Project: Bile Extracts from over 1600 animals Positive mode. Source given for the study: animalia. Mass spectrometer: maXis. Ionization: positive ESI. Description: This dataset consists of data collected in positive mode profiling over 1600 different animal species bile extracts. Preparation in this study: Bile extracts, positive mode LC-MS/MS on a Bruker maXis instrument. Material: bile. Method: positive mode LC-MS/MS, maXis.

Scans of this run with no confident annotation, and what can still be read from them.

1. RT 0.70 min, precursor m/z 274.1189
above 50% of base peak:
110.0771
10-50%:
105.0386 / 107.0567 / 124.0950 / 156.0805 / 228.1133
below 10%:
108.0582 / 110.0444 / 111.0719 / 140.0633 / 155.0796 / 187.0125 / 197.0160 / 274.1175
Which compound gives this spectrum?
Composition C14H16N3O3+; not identified further. A better scan would help confirm this. Some main peaks are unassigned, so the spectrum may be mixed.

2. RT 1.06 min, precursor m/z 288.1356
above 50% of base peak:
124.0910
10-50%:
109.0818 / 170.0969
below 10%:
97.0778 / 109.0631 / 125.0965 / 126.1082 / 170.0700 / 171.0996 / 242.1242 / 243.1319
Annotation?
Composition C15H18N3O3+; not identified further. A better scan would help confirm this. Some main peaks are unassigned, so the spectrum may be mixed.

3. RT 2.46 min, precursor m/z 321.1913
above 50% of base peak:
203.1515 / 234.1134 [C13H16NO3+ (C3H9N3 lost)] / 321.1889 [precursor]
10-50%:
115.0921 / 116.0763 / 136.0784 / 158.0951 [C11H12N+] / 158.1344 / 188.1073 [C12H14NO+] / 189.1436 / 190.1276 / 233.1283 [C13H17N2O2+ (C3H8N2O lost)] / 235.1084 [C12H15N2O3+ (C4H10N2 lost)]
below 10%:
276.1421
Annotation?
Likely formula C16H24N4O3 ([M+H]+, ion C16H25N4O3+). A better scan would help confirm this. Confidence 0.72.

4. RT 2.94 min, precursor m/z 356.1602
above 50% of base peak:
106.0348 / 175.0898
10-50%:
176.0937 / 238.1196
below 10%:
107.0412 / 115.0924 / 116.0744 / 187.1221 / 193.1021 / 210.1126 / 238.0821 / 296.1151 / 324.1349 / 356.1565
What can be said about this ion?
Composition C19H22N3O4+; not identified further. A better scan would help confirm this. Some main peaks are unassigned, so the spectrum may be mixed.

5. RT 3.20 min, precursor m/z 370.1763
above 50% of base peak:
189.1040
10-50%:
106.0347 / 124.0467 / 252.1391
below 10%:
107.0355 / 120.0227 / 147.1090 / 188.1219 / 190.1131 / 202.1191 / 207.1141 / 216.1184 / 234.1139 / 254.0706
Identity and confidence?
Best ion formula, uncertain: C20H24N3O4+. A better scan would help confirm this.

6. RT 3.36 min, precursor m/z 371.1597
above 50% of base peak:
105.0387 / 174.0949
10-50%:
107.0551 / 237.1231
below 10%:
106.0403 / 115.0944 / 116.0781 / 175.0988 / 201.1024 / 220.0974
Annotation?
Best ion formula, uncertain: C18H24N2NaO5+. Another ion of the same compound would help confirm this.

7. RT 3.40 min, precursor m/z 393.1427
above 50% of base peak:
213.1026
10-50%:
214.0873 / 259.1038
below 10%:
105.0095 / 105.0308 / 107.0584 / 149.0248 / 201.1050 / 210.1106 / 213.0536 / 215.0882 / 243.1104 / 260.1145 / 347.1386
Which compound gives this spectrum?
Tentative formulas, best first: C14H25N4O7S+ 0.08.

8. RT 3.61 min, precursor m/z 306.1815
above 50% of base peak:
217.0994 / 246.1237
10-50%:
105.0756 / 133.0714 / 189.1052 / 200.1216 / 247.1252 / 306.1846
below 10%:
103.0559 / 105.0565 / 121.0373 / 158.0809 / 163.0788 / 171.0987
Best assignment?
Composition C16H24N3O3+; not identified further. A better scan would help confirm this. Some main peaks are unassigned, so the spectrum may be mixed.

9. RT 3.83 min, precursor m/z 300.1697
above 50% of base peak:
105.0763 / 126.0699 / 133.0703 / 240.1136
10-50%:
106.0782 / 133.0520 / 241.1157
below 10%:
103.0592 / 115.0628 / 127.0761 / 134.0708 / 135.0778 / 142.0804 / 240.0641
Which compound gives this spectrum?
Best ion formula, uncertain: C17H22N3O2+. A better scan would help confirm this. Some main peaks are unassigned, so the spectrum may be mixed.

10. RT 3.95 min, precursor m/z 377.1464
above 50% of base peak:
213.1019 [C13H13N2O+] / 377.1457 [precursor]
10-50%:
214.0867 [C13H12NO2+] / 227.1176 [C14H15N2O+] / 259.1092
below 10%:
105.0398 / 228.1143 / 267.0932 / 331.1441 / 367.1305 / 368.1374
What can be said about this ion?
Best ion formula, uncertain: C20H22N2NaO4+. A better scan would help confirm this. Confidence 0.71.

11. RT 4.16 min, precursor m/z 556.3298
above 50% of base peak:
126.0266 / 187.1500 [C11H23S+] / 199.1499 [C12H23S+] / 201.1651 / 213.1635 [C16H21+] / 236.0592 [C8H14NO5S+] / 253.1954 [C19H25+] / 502.3011 [C29H44NO4S+ (3 H2O lost)] / 520.3042 [C29H46NO5S+ (2 H2O lost)]
10-50%:
157.1044 [C9H17S+] / 225.1709 / 281.2258 [C21H29+] / 321.2558 / 395.2975
Identity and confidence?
Composition C29H50NO7S+; not identified further. Confidence 1.00.

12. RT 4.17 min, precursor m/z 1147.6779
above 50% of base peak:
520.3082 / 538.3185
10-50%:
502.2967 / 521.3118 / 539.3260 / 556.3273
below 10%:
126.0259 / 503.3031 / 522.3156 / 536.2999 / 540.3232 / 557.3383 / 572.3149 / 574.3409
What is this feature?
Best ion formula, uncertain: C58H103N2O16S2+. Another ion of the same compound would help confirm this. Some main peaks are unassigned, so the spectrum may be mixed.

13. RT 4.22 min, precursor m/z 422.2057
above 50% of base peak:
130.0697 / 202.1240 [C13H16NO+]
10-50%:
131.0738 / 158.0665 / 203.1285 / 265.1568
below 10%:
105.0374 / 129.1059 / 147.1169 [C11H15+] / 188.1079 [C12H14NO+] / 197.1340 [C15H17+] / 219.1518 / 241.1271 / 339.2291
Best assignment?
Likely formula C24H27N3O4 ([M+H]+, ion C24H28N3O4+). A better scan would help confirm this. Confidence 0.76.

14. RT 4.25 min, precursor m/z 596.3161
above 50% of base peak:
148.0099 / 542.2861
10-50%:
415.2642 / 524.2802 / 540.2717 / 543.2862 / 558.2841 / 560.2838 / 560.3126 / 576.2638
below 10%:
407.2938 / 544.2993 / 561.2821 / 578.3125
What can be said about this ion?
Best ion formula, uncertain: C29H51NNaO8S+. A better scan would help confirm this. Some main peaks are unassigned, so the spectrum may be mixed.

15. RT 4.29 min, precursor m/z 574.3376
above 50% of base peak:
126.0266 / 500.2760 / 502.2928 / 520.3043 / 536.3085
10-50%:
161.1361 [C9H21S+] / 199.1529 [C12H23S+] / 253.1963 / 319.2439 [C21H35S+] / 321.2553 / 393.2791 / 411.2920 / 518.2911 / 519.3011
What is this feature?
Composition C29H52NO8S+; not identified further. Likely class: Steroids and steroid derivatives. A better scan would help confirm this. Confidence 0.97.
